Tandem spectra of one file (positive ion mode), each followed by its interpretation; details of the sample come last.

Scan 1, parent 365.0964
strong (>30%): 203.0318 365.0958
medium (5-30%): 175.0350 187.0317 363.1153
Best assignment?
Ion formula probably C14H18N2NaO8+. Confidence 0.51. Retention 0.3 min.
Chance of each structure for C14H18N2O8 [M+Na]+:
- 4-Nitrophenyl N-acetyl-alpha-galactosaminide, CC(=O)NC1C(Oc2ccc([N+](=O)[O-])cc2)OC(CO)C(O)C1O: 0.19
- not listed: 0.81
Peak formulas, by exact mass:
- 365.0958 precursor
- 203.0318 C9H8NaO4+
- 187.0317 C4H8N2NaO5+
- 175.0350 C5H7N2O5+

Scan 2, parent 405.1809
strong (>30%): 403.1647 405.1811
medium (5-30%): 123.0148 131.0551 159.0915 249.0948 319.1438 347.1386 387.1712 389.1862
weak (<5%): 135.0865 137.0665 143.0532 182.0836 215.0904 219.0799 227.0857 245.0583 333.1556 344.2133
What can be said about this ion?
Small ions: 159.0915 C10H11N2+. Commonly read as 159.0915 (tryptophan immonium), though other structures fit. Formula candidates: C16H29N4O6S+ (score 0.08, explains 62%). Retention 3.3 min.

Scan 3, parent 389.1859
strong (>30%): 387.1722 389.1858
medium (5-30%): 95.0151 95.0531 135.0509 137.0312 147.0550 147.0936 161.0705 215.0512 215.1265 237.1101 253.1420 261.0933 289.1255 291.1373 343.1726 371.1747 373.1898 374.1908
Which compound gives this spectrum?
Ion formula probably C24H25N2O3+. A better scan would help confirm this. Retention 3.3 min.

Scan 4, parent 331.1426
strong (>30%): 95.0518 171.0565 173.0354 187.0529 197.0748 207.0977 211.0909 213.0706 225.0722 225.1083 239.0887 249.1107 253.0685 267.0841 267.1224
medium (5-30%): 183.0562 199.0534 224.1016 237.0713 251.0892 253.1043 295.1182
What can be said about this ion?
No annotation. Retention 3.4 min.

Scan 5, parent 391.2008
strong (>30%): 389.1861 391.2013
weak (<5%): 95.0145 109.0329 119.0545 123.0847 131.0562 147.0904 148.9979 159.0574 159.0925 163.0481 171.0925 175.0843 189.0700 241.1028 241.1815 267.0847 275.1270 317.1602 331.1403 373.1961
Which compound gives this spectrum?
Ion formula probably C24H27N2O3+. A better scan would help confirm this. Retention 3.4 min.

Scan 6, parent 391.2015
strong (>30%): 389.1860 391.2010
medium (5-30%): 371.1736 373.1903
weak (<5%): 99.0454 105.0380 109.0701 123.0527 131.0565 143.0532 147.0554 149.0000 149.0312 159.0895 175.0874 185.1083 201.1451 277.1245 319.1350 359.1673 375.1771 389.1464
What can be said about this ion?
Ion formula probably C24H27N2O3+. A better scan would help confirm this. Retention 3.5 min.

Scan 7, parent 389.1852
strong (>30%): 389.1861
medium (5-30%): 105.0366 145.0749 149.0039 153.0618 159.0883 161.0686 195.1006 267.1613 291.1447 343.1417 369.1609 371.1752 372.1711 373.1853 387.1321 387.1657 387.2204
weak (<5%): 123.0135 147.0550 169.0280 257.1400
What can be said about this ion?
Mass differences fit C2H6O to 343.1417. Small ions: 147.0550 C8H7N2O+. Retention 3.5 min.

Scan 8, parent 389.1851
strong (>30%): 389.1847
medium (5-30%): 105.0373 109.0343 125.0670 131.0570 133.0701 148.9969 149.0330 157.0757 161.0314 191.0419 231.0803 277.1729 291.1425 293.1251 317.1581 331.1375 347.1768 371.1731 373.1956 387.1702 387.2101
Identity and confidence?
Mass differences fit H2O to 371.1731. Small ions: 157.0757 C10H9N2+. Retention 3.7 min.

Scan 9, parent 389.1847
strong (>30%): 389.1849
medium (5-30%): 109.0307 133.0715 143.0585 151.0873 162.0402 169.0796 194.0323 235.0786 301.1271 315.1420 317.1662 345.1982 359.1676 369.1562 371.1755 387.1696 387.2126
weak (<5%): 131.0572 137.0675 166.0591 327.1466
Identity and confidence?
Ion formula probably C22H26N2NaO3+. This ion alone may not settle the call. Retention 3.7 min.

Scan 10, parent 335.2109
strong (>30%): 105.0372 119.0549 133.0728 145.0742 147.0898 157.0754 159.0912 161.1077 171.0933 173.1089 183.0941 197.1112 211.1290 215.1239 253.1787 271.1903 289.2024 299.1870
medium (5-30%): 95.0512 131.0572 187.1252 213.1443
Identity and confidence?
Small ions: 161.1077 C10H13N2+, 159.0912 C10H11N2+. Commonly read as 159.0912 (tryptophan immonium), though other structures fit. Retention 4.0 min.

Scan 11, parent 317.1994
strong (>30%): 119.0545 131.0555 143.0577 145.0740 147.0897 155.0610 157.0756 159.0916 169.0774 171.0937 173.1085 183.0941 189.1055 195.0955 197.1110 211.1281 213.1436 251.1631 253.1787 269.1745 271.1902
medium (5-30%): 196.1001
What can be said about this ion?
Small ions: 159.0916 C10H11N2+, 157.0756 C10H9N2+. Commonly read as 159.0916 (tryptophan immonium), though other structures fit. Retention 4.0 min.

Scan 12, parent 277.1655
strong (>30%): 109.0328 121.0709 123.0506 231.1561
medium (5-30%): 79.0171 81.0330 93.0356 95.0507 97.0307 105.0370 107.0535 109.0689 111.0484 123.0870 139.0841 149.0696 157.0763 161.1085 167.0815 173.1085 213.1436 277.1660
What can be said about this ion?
Small ions: 167.0815 C8H11N2O2+, 157.0763 C10H9N2+. Retention 4.0 min.

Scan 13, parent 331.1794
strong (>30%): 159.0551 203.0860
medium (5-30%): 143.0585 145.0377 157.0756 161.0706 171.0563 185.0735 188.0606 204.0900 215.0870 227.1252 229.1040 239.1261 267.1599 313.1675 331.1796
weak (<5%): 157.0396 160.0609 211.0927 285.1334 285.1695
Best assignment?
Mass differences fit H2O to 313.1675. Small ions: 161.0706 C9H9N2O+, 157.0756 C10H9N2+. Formula candidates: C15H28N2O4P+ (score 0.08, explains 58%). Retention 4.0 min.

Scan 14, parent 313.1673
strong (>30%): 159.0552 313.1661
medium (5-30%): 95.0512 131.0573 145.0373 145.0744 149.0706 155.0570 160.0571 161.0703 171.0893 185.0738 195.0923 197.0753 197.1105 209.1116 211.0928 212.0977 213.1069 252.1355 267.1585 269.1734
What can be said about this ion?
Small ions: 149.0706 C8H9N2O+. Retention 4.0 min.

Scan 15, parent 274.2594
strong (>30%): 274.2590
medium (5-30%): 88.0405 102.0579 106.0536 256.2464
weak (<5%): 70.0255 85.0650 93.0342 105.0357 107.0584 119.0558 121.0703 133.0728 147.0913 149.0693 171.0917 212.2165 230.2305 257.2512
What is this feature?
Unassigned. Retention 4.3 min.

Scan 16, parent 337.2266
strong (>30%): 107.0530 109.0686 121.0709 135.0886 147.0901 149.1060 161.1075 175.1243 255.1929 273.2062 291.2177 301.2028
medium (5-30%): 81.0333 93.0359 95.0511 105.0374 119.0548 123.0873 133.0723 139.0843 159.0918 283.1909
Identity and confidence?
Small ions: 161.1075 C10H13N2+, 159.0918 C10H11N2+, 81.0333 C5H5O+. Commonly read as 159.0918 (tryptophan immonium), though other structures fit. Retention 4.7 min.

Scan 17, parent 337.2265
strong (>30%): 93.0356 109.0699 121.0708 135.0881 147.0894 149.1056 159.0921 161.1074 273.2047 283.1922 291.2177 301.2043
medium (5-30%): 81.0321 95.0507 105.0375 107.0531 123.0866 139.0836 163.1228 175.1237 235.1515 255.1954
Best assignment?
Mass differences fit 2 H2O to 301.2043. Small ions: 163.1228 C10H15N2+, 161.1074 C10H13N2+, 159.0921 C10H11N2+. Commonly read as 159.0921 (tryptophan immonium), though other structures fit. Retention 4.7 min.

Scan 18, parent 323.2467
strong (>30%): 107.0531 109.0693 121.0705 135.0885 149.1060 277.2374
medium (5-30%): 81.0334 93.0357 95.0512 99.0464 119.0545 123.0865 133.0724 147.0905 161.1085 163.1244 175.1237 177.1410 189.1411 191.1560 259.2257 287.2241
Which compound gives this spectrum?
Mass differences fit 2 H2O to 287.2241. Small ions: 81.0334 C5H5O+. Retention 4.9 min.

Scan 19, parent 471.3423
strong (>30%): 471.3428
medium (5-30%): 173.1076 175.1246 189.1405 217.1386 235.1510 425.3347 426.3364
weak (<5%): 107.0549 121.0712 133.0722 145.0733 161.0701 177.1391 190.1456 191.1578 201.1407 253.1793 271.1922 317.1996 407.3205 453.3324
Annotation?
Mass differences fit CH2O2 to 425.3347. Small ions: 173.1076 C11H13N2+. Retention 5.2 min.

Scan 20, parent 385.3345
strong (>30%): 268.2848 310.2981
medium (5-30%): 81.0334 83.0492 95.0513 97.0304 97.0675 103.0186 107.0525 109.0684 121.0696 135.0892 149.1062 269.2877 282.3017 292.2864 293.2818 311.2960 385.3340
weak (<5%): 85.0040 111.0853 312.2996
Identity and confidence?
Small ions: 83.0492 C5H7O+, 81.0334 C5H5O+. Retention 5.5 min.

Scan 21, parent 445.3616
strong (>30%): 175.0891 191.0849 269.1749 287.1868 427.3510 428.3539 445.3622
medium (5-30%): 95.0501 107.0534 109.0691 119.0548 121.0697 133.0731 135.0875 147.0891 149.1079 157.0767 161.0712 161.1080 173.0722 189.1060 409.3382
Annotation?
Mass differences fit H2O to 427.3510. Retention 5.5 min.

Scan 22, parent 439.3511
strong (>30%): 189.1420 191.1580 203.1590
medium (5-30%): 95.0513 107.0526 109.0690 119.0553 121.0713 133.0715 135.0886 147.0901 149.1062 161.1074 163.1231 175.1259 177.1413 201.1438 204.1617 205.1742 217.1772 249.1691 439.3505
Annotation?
Small ions: 163.1231 C10H15N2+, 161.1074 C10H13N2+. Retention 5.9 min.

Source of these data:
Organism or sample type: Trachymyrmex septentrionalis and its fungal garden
Instrument: impact HD
Latitude and longitude as deposited: 39.87 N, 74.53 W
Material: fungus garden
Extract: dichloromethane:methanol 2:1
Dataset: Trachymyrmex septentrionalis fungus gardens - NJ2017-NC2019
